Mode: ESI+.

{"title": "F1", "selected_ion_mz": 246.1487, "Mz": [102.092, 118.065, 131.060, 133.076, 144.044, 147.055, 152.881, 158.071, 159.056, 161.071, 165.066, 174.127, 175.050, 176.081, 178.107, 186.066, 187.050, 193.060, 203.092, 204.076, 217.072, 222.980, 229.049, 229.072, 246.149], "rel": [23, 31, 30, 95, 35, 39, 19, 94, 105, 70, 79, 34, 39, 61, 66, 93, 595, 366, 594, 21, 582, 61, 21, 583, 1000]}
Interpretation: Tentative composition C15H20NO2+. Another ion of the same compound would help confirm this. tR 66 s.

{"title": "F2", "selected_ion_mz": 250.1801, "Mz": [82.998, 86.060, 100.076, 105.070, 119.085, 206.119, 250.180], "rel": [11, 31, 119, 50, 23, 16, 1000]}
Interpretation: Ion C15H24NO2+, likely [M+H]+ of C15H23NO2; structure open. Confidence 0.71. tR 71 s.
Peak formulas, by exact mass: 86.060 C4H8NO+; 100.076 C5H10NO+; 105.070 C8H9+; 119.085 C9H11+; 250.180 C15H24NO2+ (precursor)

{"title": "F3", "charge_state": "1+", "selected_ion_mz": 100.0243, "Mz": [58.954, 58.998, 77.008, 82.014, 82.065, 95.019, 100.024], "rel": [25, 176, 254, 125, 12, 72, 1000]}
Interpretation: Probably not a sample metabolite as such: magnesium adduct ion, MgC2H6NO2+. Confidence 0.88. tR 63 s.

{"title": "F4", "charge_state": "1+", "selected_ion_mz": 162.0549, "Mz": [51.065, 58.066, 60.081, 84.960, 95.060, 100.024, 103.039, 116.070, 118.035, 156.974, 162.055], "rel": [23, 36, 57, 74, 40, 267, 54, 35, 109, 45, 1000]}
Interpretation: Tentative composition C9H8NO2+. tR 71 s.

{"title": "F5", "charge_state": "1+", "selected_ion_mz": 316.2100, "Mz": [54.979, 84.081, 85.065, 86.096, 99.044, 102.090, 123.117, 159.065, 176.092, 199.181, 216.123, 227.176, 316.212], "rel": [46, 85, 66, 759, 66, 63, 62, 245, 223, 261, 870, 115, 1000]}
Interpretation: [M+H]+ of C16H29NO5; best candidate, uncertain: COC(=O)CCC(=O)OCCN1C(C)(C)CC(O)CC1(C)C. Confidence 0.56. tR 81 s.
Peak formulas, by exact mass: 84.081 C5H10N+; 85.065 C5H9O+; 86.096 C5H12N+; 99.044 C5H7O2+; 102.090 C5H12NO+; 123.117 C9H15+; 159.065 C7H11O4+; 176.092 C7H14NO4+; 216.123 C10H18NO4+; 316.212 C16H30NO5+ (precursor)
Possible structures for C16H29NO5 [M+H]+ (probability): COC(=O)CCC(=O)OCCN1C(C)(C)CC(O)CC1(C)C (0.56); C=C(CC(=O)OC)OOCCN1C(C)(C)CC(O)CC1(C)C (0.04); other (0.40)

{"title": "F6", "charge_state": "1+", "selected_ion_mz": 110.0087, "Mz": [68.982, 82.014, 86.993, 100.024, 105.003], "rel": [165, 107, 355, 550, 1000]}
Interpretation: Probably not a sample metabolite as such: magnesium adduct ion, MgC3H4NO2+. Confidence 0.97. tR 61 s.

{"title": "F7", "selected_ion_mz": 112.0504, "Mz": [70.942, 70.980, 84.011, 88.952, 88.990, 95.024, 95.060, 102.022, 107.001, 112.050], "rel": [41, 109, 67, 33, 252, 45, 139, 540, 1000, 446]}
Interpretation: Ion C4H6N3O+, likely [M+H]+ of C4H5N3O; structure open. Some main peaks are unassigned, so the spectrum may be mixed. tR 67 s.

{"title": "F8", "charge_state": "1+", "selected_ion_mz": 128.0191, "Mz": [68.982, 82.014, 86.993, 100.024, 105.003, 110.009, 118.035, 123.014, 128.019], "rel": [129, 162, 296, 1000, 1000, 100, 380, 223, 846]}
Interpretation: Probably not a sample metabolite as such: magnesium adduct ion, MgC3H6NO3+. Confidence 0.73. tR 61 s.

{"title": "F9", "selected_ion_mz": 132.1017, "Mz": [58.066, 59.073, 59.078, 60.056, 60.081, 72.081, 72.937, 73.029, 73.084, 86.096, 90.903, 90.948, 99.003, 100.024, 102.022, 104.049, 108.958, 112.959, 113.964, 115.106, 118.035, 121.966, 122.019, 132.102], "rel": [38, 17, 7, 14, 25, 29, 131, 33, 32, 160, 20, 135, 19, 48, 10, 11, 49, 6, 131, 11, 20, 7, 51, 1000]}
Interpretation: [M+H]+ of C6H13NO2; a weak lead is Leucine, CC(C)CC(N)C(=O)O or something close to it. tR 63 s.

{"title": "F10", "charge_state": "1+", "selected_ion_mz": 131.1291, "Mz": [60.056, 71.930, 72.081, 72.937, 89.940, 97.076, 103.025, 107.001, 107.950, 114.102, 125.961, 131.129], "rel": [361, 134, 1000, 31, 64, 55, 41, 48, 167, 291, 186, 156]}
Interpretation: Tentative composition C5H15N4+. Another ion of the same compound would help confirm this. Confidence 0.85. tR 74 s.
Peak formulas, by exact mass: 72.081 C4H10N+ loss of CH5N3; 114.102 C5H12N3+ loss of NH3; 131.129 C5H15N4+ (precursor)

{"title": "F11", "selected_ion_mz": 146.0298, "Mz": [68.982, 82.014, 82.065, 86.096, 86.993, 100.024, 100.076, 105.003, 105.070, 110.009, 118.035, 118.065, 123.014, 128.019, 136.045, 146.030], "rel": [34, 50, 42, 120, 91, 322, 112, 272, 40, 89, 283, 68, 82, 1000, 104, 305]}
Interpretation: Probably not a sample metabolite as such: magnesium adduct ion, MgC3H8NO4+. Confidence 0.95. tR 67 s.

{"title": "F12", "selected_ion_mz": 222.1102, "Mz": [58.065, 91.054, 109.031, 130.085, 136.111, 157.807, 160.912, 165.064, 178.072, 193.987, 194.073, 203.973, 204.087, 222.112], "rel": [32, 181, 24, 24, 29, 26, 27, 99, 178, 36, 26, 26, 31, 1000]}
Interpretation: Losses from the precursor: C3H2O3 to 136.111. By mass alone: 58.065 C3H8N+. tR 75 s.

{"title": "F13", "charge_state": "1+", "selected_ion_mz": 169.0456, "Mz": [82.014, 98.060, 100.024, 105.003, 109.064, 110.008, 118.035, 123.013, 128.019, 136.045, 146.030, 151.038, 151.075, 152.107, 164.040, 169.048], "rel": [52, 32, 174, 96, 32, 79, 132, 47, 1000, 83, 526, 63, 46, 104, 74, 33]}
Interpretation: Probably not a sample metabolite as such: magnesium adduct ion, MgC5H9N2O3+. Confidence 0.93. tR 64 s.

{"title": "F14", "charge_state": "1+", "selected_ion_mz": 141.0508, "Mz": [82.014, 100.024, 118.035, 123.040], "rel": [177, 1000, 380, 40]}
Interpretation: Probably not a sample metabolite as such: magnesium adduct ion, MgC4H9N2O2+. Confidence 0.76. tR 71 s.

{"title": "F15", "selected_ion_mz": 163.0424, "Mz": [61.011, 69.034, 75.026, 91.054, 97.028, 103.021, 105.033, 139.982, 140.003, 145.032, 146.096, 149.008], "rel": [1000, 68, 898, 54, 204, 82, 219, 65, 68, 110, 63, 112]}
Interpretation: [M+H]+ of C6H10O3S; best candidate, uncertain: 5-methylsulfanyl-3-oxopentanoic acid, CSCCC(=O)CC(=O)O. Confidence 0.55. tR 68 s.
Peak formulas, by exact mass: 61.011 C2H5S+; 69.034 C4H5O+ loss of C2H6O2S; 75.026 C3H7S+ loss of C3H4O3; 97.028 C5H5O2+ loss of CH6OS; 103.021 C4H7OS+ loss of C2H4O2; 145.032 C6H9O2S+ loss of H2O
Possible structures for C6H10O3S [M+H]+ (probability): 5-methylsulfanyl-3-oxopentanoic acid, CSCCC(=O)CC(=O)O (0.55); 1,2-dihydroxy-5-(methylthio)pent-1-en-3-one, CSCCC(=O)C(O)=CO (0.13); other (0.32)

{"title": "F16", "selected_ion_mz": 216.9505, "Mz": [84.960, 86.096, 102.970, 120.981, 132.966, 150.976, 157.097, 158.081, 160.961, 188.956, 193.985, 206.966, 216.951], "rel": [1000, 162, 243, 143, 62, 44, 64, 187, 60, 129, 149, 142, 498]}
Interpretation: Likely inorganic or metal-containing ion. Confidence 0.80. tR 65 s.

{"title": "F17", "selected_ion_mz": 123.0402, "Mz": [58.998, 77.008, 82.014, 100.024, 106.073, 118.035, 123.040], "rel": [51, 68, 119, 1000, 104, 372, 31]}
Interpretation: Probably not a sample metabolite as such: magnesium adduct ion, MgC4H7N2O+. Confidence 0.89. tR 60 s.

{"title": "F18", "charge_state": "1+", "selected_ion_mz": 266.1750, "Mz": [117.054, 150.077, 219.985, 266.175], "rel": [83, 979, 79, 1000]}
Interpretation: By mass alone: 117.054 C5H9O3+. tR 59 s.

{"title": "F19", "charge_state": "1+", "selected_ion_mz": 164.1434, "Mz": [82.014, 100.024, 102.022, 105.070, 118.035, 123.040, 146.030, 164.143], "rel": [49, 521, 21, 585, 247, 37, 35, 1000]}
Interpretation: The ion is C11H18N+. tR 66 s.

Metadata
Source given for the study: environmental samples
Instrument: Q Exactive
Method: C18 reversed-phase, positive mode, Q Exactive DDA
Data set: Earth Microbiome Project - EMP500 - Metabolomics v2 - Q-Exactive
